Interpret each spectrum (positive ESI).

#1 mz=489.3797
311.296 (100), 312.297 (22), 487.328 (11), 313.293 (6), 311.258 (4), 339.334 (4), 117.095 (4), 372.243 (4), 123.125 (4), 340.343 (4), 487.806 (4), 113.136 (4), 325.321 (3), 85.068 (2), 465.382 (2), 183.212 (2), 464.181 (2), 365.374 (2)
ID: Likely formula C27H52O7 ([M+H]+, ion C27H53O7+). (p = 0.81). Elutes at 8.5 min.
Annotated peaks: 311.296: C20H39O2+ loss of C7H14O5; 311.258: C19H35O3+ loss of C8H18O4
Possible structures for C27H52O7 [M+H]+ (probability): CCCCCCCCCCCCCCCCCC(=O)OCCOCCOCCOCCC(=O)O (38%); CCCCCCCCCCCCCCCCCC(=O)OCCOCCOCCOCC(=O)OC (10%); not listed (52%)

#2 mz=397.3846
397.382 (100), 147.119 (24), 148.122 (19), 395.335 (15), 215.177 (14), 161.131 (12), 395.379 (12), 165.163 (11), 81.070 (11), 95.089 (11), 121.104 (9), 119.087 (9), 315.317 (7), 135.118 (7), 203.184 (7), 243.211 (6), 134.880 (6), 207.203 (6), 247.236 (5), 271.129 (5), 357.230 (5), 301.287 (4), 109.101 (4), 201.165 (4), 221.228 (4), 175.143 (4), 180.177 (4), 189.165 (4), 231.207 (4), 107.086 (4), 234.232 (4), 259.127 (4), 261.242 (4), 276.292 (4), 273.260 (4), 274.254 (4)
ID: By mass alone: 147.119 C11H15+, 135.118 C10H15+, 107.086 C8H11+, 81.070 C6H9+. Elutes at 8.3 min.

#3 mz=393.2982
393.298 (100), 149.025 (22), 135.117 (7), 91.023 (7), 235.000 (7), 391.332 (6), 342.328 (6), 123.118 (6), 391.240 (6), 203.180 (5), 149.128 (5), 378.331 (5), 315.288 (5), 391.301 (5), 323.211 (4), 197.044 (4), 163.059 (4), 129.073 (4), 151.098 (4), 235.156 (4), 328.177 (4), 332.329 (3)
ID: By mass alone: 135.117 C10H15+, 123.118 C9H15+. Elutes at 8.3 min.

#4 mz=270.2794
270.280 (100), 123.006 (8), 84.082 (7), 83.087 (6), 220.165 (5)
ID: Best ion formula, uncertain: C17H36NO+. A better scan would help confirm this. Elutes at 8.2 min.

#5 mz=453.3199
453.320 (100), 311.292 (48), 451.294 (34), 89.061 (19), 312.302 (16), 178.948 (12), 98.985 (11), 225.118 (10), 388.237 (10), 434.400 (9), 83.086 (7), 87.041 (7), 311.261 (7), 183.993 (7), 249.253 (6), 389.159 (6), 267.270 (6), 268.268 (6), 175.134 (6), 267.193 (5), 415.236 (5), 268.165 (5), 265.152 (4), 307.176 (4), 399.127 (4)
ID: Best ion formula, uncertain: C24H46NaO6+. Another ion of the same compound would help confirm this. Elutes at 8.0 min.

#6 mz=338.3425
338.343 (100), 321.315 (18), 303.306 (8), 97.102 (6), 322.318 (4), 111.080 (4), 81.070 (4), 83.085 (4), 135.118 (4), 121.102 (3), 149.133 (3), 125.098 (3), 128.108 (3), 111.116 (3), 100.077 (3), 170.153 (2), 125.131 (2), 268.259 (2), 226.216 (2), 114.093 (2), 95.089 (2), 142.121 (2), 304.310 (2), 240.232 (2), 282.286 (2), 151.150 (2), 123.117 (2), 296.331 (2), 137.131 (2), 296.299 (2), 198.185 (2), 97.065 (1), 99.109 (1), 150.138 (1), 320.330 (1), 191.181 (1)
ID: Composition C22H44NO+; not identified further. A better scan would help confirm this. Elutes at 8.4 min.

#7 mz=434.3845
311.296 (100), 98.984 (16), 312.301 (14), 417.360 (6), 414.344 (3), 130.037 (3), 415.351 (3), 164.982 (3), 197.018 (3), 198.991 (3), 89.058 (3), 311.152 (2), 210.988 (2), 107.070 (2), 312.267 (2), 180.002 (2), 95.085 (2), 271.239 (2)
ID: Composition C24H52NO5+; not identified further. Much of the strong signal is not assigned to this ion. Elutes at 8.2 min.

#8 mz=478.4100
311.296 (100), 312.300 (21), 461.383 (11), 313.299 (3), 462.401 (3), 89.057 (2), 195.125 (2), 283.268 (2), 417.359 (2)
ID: Composition C26H56NO6+; not identified further. Much of the strong signal is not assigned to this ion. Elutes at 8.2 min.

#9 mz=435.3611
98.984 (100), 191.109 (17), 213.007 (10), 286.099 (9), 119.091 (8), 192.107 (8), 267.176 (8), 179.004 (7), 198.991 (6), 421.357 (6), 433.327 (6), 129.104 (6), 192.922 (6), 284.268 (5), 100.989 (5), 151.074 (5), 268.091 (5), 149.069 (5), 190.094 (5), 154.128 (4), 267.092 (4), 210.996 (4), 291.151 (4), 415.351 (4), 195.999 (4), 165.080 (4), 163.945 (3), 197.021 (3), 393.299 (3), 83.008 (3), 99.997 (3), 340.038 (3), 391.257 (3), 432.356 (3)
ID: Best ion formula, uncertain: C24H52O4P+. (p = 0.68). Elutes at 8.4 min.
Annotated peaks: 98.984: H4O4P+
Possible structures for C24H51O4P [M+H]+ (probability): Tris(2-ethylhexyl)phosphate, CCCCC(CC)COP(=O)(OCC(CC)CCCC)OCC(CC)CCCC (29%); didodecyl hydrogen phosphate, CCCCCCCCCCCCOP(=O)(O)OCCCCCCCCCCCC (3%); not listed (68%)

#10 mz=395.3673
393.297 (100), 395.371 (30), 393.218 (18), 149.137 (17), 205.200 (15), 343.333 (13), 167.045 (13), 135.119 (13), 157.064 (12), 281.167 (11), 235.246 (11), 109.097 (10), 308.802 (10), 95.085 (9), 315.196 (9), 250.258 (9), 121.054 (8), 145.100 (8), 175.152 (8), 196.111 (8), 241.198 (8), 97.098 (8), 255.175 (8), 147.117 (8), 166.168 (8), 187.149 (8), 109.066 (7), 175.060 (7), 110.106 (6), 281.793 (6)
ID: Composition C29H47+; not identified further. A better scan would help confirm this. Much of the strong signal is not assigned to this ion. Elutes at 8.4 min.

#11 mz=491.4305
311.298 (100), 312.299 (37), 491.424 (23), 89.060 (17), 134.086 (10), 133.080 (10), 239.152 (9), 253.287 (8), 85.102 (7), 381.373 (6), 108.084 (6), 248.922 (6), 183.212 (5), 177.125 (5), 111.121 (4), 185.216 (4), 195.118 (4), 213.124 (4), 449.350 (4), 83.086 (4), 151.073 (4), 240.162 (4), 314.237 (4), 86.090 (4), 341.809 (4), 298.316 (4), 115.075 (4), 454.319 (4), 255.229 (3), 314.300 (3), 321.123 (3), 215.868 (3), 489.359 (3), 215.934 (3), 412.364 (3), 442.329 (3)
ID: Composition C28H59O6+; not identified further. A better scan would help confirm this. Much of the strong signal is not assigned to this ion. Elutes at 8.5 min.

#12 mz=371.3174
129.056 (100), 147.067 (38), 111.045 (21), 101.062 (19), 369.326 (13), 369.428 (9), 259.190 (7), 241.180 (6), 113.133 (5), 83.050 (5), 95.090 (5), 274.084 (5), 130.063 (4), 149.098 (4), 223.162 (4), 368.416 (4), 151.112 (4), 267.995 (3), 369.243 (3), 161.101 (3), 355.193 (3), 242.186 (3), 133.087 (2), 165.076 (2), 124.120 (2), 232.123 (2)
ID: Composition C22H43O4+; not identified further. A better scan would help confirm this. (p = 0.91). Elutes at 8.4 min.
Annotated peaks: 149.098: C10H13O+; 129.056: C6H9O3+; 113.133: C8H17+; 111.045: C6H7O2+; 83.050: C5H7O+

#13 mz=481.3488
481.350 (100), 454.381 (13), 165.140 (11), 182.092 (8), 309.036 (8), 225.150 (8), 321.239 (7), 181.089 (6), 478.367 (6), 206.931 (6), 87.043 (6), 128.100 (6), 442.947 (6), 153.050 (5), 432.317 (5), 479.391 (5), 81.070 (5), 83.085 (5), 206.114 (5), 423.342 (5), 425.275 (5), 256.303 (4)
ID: Composition C26H50NaO6+; not identified further. Another ion of the same compound would help confirm this. Elutes at 8.4 min.

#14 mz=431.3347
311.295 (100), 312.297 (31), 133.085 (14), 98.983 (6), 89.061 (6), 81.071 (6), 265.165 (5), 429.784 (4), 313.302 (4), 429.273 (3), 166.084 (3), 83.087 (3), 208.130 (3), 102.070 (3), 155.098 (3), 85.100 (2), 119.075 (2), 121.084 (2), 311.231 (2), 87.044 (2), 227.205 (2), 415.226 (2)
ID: Best ion formula, uncertain: C24H47O6+. A better scan would help confirm this. (p = 0.89). Elutes at 8.0 min.
Annotated peaks: 311.295: C20H39O2+ loss of C4H8O4; 265.165: C12H25O6+ loss of C12H22; 81.071: C6H9+

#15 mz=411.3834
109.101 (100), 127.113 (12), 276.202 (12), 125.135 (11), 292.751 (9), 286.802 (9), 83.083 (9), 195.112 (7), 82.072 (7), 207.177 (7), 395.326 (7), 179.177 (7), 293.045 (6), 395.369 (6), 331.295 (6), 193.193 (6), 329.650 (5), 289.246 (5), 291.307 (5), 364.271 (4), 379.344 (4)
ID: Best ion formula, uncertain: C26H51O3+. (p = 0.83). Elutes at 8.4 min.
Annotated peaks: 291.307: C21H39+ loss of C5H12O3; 207.177: C14H23O+; 127.113: C8H15O+; 109.101: C8H13+
Possible structures for C26H50O3 [M+H]+ (probability): 4-(oxolan-2-yl)butan-2-yl octadecanoate, CCCCCCCCCCCCCCCCCC(=O)OC(C)CCC1CCCO1 (34%); 6-(oxiran-2-yl)hexyl octadecanoate, CCCCCCCCCCCCCCCCCC(=O)OCCCCCCC1CO1 (10%); not listed (56%)

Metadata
Organism or sample type: Homo sapiens
Mass spectrometer: maXis
Study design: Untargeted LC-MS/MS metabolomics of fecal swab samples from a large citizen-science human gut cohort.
Material: feces
Clinical group: unhealthy (not otherwise specified)
Extract: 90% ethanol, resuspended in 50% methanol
Project: AmericanGut3K dataset
